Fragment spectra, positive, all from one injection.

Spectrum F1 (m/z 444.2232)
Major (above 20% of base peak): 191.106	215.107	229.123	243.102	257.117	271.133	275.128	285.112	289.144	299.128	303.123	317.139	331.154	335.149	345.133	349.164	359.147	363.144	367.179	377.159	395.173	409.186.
Ion C21H34NO9+, likely [M+NH4]+ of C21H30O9; structure open. Confidence 0.96. Eluted at 8.1 min.
Peak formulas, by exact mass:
  191.106 C12H15O2+
  215.107 C14H15O2+
  229.123 C15H17O2+
  243.102 C15H15O3+
  299.128 C18H19O4+
  317.139 C18H21O5+
  331.154 C19H23O5+
  335.149 C18H23O6+
  345.133 C19H21O6+ (C2H13NO3 lost)
  349.164 C19H25O6+ (C2H9NO3 lost)
  363.144 C19H23O7+ (C2H11NO2 lost)
  377.159 C20H25O7+ (CH9NO2 lost)
  409.186 C21H29O8+ (H2O + NH3 lost)

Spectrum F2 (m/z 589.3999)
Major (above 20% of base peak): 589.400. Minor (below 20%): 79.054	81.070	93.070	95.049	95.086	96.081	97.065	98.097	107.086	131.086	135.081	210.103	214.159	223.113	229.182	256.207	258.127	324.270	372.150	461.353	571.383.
Fragments with one fitting formula: 135.081 C9H11O+, 131.086 C10H11+, 107.086 C8H11+, 98.097 C6H12N+, 97.065 C6H9O+, 96.081 C6H10N+, 95.086 C7H11+, 95.049 C6H7O+, 93.070 C7H9+, 81.070 C6H9+, 79.054 C6H7+. Eluted at 8.5 min.

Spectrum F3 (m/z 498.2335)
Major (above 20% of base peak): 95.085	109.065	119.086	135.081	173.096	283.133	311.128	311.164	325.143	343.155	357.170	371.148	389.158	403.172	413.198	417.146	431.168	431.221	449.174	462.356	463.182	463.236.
Best ion formula, uncertain: C24H36NO10+. Eluted at 8.6 min.

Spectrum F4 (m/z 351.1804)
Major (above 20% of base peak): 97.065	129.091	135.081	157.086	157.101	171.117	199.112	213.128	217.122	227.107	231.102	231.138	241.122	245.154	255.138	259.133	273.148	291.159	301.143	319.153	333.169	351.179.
Ion C19H27O6+, likely [M+H]+ of C19H26O6; structure open. Confidence 0.84. Eluted at 8.6 min.
Peak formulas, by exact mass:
  97.065 C6H9O+
  129.091 C7H13O2+
  135.081 C9H11O+
  157.086 C8H13O3+
  157.101 C12H13+
  171.117 C13H15+
  199.112 C14H15O+
  213.128 C15H17O+
  217.122 C14H17O2+
  231.102 C14H15O3+
  231.138 C15H19O2+
  241.122 C16H17O2+
  245.154 C16H21O2+
  255.138 C17H19O2+ (C2H8O4 lost)
  259.133 C16H19O3+ (C3H8O3 lost)
  291.159 C17H23O4+ (C2H4O2 lost)
  319.153 C18H23O5+ (CH4O lost)
  351.179 C19H27O6+ precursor

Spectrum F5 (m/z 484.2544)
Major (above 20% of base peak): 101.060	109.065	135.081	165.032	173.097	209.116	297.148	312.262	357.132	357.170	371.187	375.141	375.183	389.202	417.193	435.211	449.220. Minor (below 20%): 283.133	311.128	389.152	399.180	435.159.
Ion C24H38NO9+, likely [M+NH4]+ of C24H34O9; structure open. Eluted at 8.6 min.

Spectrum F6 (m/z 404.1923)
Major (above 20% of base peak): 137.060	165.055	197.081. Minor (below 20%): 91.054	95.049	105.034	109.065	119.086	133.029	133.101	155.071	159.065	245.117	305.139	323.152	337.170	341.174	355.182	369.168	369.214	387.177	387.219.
Best ion formula, uncertain: C18H30NO9+. Confidence 0.56. Eluted at 8.8 min.
Peak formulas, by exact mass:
  91.054 C7H7+
  95.049 C6H7O+
  109.065 C7H9O+
  133.029 C8H5O2+
  137.060 C8H9O2+
  165.055 C9H9O3+
  197.081 C10H13O4+
  245.117 C15H17O3+

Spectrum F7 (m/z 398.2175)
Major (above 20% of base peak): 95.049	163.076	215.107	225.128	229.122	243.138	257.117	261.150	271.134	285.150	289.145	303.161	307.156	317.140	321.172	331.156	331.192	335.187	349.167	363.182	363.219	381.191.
Ion C20H32NO7+, likely [M+NH4]+ of C20H28O7; structure open. Eluted at 8.8 min.

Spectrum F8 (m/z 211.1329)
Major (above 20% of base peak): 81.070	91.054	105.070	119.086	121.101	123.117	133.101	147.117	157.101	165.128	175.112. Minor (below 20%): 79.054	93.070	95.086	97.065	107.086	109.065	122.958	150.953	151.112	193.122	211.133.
Tentatively the lipid FA 12:2;O2 (C12H20O4, [M+H-H2O]+). Confidence 0.57. Eluted at 8.9 min.
Peak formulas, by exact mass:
  79.054 C6H7+
  81.070 C6H9+
  91.054 C7H7+
  93.070 C7H9+
  95.086 C7H11+
  97.065 C6H9O+
  105.070 C8H9+
  107.086 C8H11+
  109.065 C7H9O+
  119.086 C9H11+ (C3H8O3 lost)
  121.101 C9H13+ (C3H6O3 lost)
  123.117 C9H15+ (C3H4O3 lost)
  133.101 C10H13+ (C2H6O3 lost)
  147.117 C11H15+ (CH2O2 + H2O lost)
  151.112 C10H15O+ (C2H4O2 lost)
  157.101 C12H13+ (3 H2O lost)
  165.128 C11H17O+ (CH2O2 lost)
  175.112 C12H15O+ (2 H2O lost)
  193.122 C12H17O2+ (H2O lost)
  211.133 C12H19O3+ precursor

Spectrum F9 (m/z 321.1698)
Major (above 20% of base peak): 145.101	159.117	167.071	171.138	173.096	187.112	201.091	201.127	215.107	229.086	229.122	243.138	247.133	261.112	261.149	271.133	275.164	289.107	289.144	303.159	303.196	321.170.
Ion formula C18H25O5+; adduct and structure open. Confidence 0.99. Eluted at 9.0 min.
Peak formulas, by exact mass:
  145.101 C11H13+
  159.117 C12H15+
  167.071 C9H11O3+
  171.138 C10H19O2+
  173.096 C12H13O+
  187.112 C13H15O+
  201.091 C13H13O2+
  201.127 C14H17O+
  215.107 C14H15O2+
  229.122 C15H17O2+ (C3H8O3 lost)
  243.138 C16H19O2+ (C2H6O3 lost)
  247.133 C15H19O3+ (C3H6O2 lost)
  261.112 C15H17O4+ (C3H8O lost)
  261.149 C16H21O3+ (C2H4O2 lost)
  271.133 C17H19O3+ (CH6O2 lost)
  275.164 C17H23O3+ (CH2O2 lost)
  289.144 C17H21O4+ (CH4O lost)
  303.159 C18H23O4+ (H2O lost)
  321.170 C18H25O5+ precursor

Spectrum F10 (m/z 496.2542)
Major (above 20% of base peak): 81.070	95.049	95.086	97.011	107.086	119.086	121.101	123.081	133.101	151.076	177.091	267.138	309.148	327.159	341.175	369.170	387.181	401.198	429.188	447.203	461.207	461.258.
Ion C25H38NO9+, likely [M+NH4]+ of C25H34O9; structure open. Confidence 0.94. Eluted at 9.0 min.
Peak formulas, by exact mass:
  81.070 C6H9+
  95.049 C6H7O+
  95.086 C7H11+
  107.086 C8H11+
  119.086 C9H11+
  121.101 C9H13+
  123.081 C8H11O+
  133.101 C10H13+
  151.076 C9H11O2+
  177.091 C11H13O2+
  267.138 C18H19O2+
  369.170 C22H25O5+
  387.181 C22H27O6+

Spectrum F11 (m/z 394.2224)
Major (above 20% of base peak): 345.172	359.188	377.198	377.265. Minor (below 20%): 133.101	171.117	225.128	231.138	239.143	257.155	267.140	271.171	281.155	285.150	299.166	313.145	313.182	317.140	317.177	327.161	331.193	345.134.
Ion formula C21H32NO6+; adduct and structure open. This scan alone may not settle the call. Eluted at 9.4 min.

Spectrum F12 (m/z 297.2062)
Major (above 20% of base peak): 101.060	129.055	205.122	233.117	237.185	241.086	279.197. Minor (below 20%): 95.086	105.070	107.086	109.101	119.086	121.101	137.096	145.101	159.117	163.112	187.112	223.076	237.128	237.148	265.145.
Best ion formula, uncertain: C17H29O4+. Confidence 0.75. Eluted at 9.7 min.
Peak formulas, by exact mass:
  95.086 C7H11+
  101.060 C5H9O2+
  105.070 C8H9+
  107.086 C8H11+
  109.101 C8H13+
  119.086 C9H11+
  121.101 C9H13+
  129.055 C6H9O3+
  137.096 C9H13O+
  145.101 C11H13+
  159.117 C12H15+
  163.112 C11H15O+
  237.148 C14H21O3+ (C3H8O lost)
  237.185 C15H25O2+ (C2H4O2 lost)

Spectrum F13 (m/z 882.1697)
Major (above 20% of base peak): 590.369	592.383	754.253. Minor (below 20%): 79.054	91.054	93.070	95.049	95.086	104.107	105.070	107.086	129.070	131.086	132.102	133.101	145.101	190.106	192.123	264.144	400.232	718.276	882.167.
Fragments with one fitting formula: 145.101 C11H13+, 133.101 C10H13+, 132.102 C6H14NO2+, 131.086 C10H11+, 107.086 C8H11+, 105.070 C8H9+, 104.107 C5H14NO+, 95.086 C7H11+, 95.049 C6H7O+, 93.070 C7H9+, 91.054 C7H7+, 79.054 C6H7+. Possible markers: 104.107 (choline), 91.054 (benzyl or tropylium). Eluted at 9.7 min.

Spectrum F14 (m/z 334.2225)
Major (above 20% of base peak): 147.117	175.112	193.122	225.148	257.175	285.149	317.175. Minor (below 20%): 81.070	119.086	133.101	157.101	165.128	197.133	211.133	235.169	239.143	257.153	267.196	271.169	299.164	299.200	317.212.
Ion C16H32NO6+, likely [M+NH4]+ of C16H28O6; structure open. Confidence 0.99. Eluted at 9.7 min.
Peak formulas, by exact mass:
  81.070 C6H9+
  119.086 C9H11+
  133.101 C10H13+
  147.117 C11H15+
  157.101 C12H13+
  165.128 C11H17O+
  175.112 C12H15O+
  225.148 C13H21O3+
  235.169 C15H23O2+ (CH9NO4 lost)
  257.175 C14H25O4+ (C2H7NO2 lost)

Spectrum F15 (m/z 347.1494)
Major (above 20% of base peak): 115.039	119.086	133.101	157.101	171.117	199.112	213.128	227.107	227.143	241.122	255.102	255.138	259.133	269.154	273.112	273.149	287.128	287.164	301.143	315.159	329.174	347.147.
Ion formula C19H23O6+; adduct and structure open. Confidence 0.97. Eluted at 9.8 min.
Peak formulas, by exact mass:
  115.039 C5H7O3+
  119.086 C9H11+
  133.101 C10H13+
  157.101 C12H13+
  171.117 C13H15+
  199.112 C14H15O+
  213.128 C15H17O+
  227.107 C15H15O2+
  227.143 C16H19O+
  241.122 C16H17O2+
  255.102 C16H15O3+ (C3H8O3 lost)
  255.138 C17H19O2+ (C2H4O4 lost)
  259.133 C16H19O3+ (C3H4O3 lost)
  269.154 C18H21O2+ (CH2O4 lost)
  273.112 C16H17O4+ (C3H6O2 lost)
  273.149 C17H21O3+ (C2H2O3 lost)
  287.128 C17H19O4+ (C2H4O2 lost)
  301.143 C18H21O4+ (CH2O2 lost)
  347.147 C19H23O6+ precursor

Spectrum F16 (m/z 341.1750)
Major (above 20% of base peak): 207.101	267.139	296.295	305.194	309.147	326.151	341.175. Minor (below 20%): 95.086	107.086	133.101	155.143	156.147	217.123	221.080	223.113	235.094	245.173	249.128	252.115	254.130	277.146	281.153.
Ion formula C21H25O4+; adduct and structure open. Eluted at 9.8 min.

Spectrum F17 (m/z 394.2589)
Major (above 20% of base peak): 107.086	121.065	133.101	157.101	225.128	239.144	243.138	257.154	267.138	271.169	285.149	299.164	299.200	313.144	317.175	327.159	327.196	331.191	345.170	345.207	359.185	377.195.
Best ion formula, uncertain: C22H36NO5+. Confidence 0.80. Eluted at 9.8 min.
Peak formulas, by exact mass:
  107.086 C8H11+
  121.065 C8H9O+
  133.101 C10H13+
  157.101 C12H13+
  299.164 C19H23O3+ (C3H13NO2 lost)
  299.200 C20H27O2+ (C2H9NO3 lost)
  317.175 C19H25O4+ (C3H11NO lost)
  327.196 C21H27O3+ (CH9NO2 lost)
  331.191 C20H27O4+ (C2H9NO lost)
  345.207 C21H29O4+ (CH7NO lost)

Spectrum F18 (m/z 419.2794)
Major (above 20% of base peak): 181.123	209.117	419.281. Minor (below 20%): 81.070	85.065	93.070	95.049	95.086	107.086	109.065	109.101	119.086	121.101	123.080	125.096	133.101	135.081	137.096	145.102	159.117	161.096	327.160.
[M+H]+ of C25H38O5; a weak lead is smenopyrone, CCc1oc(C(C)C(O)C(C)C2=C(C)C(=O)C(C)C(C(C)CC)O2)c(C)c(=O)c1C or something close to it. Confidence 0.53. Eluted at 9.9 min.
Peak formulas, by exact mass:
  81.070 C6H9+
  85.065 C5H9O+
  93.070 C7H9+
  95.049 C6H7O+
  95.086 C7H11+
  107.086 C8H11+
  109.065 C7H9O+
  109.101 C8H13+
  119.086 C9H11+
  121.101 C9H13+
  123.080 C8H11O+
  125.096 C8H13O+
  133.101 C10H13+
  135.081 C9H11O+
  137.096 C9H13O+
  145.102 C11H13+
  159.117 C12H15+
  161.096 C11H13O+
  181.123 C11H17O2+
  209.117 C12H17O3+
  419.281 C25H39O5+ precursor
Possible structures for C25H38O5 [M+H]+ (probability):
  0.17 smenopyrone, CCc1oc(C(C)C(O)C(C)C2=C(C)C(=O)C(C)C(C(C)CC)O2)c(C)c(=O)c1C
  0.83 not listed

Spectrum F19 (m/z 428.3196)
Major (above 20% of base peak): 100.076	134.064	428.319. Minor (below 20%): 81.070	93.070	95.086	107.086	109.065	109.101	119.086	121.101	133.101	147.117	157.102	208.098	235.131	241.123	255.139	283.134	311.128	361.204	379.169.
Ranked ion formulas (unconfirmed): C24H46NO3S+ 0.51. Top candidate: [M+H]+ of C24H45NO3S. If C24H46NO3S+: fragments: 157.102 C12H13+, 147.117 C11H15+, 134.064 C5H12NOS+, 133.101 C10H13+, 121.101 C9H13+, 119.086 C9H11+, 109.101 C8H13+, 109.065 C7H9O+, 107.086 C8H11+, 100.076 C5H10NO+, 95.086 C7H11+, 93.070 C7H9+, 81.070 C6H9+. Eluted at 9.9 min.

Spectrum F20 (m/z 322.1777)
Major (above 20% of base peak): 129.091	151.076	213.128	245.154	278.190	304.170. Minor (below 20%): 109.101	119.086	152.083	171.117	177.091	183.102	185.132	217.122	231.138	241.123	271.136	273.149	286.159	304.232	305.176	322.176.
Fragments with one fitting formula: 171.117 C13H15+, 151.076 C9H11O2+, 129.091 C7H13O2+, 119.086 C9H11+, 109.101 C8H13+. Eluted at 10.1 min.

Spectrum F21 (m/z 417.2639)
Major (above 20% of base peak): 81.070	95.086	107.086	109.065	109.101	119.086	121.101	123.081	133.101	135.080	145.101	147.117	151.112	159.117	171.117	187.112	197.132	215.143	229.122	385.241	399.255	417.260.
Precursor loses H2O to 399.255. Fragments with one fitting formula: 171.117 C13H15+, 159.117 C12H15+, 151.112 C10H15O+, 147.117 C11H15+, 145.101 C11H13+, 135.080 C9H11O+, 133.101 C10H13+, 123.081 C8H11O+, 121.101 C9H13+, 119.086 C9H11+, 109.101 C8H13+, 109.065 C7H9O+, 107.086 C8H11+, 95.086 C7H11+, 81.070 C6H9+. Eluted at 10.4 min.

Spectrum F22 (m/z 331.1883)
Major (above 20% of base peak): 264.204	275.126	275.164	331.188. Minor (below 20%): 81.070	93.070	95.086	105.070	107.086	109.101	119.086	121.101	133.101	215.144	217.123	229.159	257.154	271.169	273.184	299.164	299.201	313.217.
Ion C18H28NaO4+, likely [M+Na]+ of C18H28O4; structure open. Another ion of the same compound would help confirm this. Confidence 0.80. Eluted at 10.5 min.
Peak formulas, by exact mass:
  81.070 C6H9+
  93.070 C7H9+
  95.086 C7H11+
  105.070 C8H9+
  107.086 C8H11+
  109.101 C8H13+
  119.086 C9H11+
  121.101 C9H13+
  133.101 C10H13+
  215.144 C15H19O+
  217.123 C14H17O2+
  229.159 C16H21O+
  257.154 C17H21O2+ (CH7NaO2 lost)
  271.169 C18H23O2+ (H5NaO2 lost)
  273.184 C18H25O2+ (H3NaO2 lost)
  275.126 C14H20NaO4+ (C4H8 lost)
  275.164 C17H23O3+ (CH5NaO lost)
  331.188 C18H28NaO4+ precursor

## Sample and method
Source given for the study: Ocean Environmental Samples
Mass spectrometer: Q Exactive
Method: Q Exactive LC-MS
Title: 220420 PlumesBlooms EnvMetabOrbi
Accession: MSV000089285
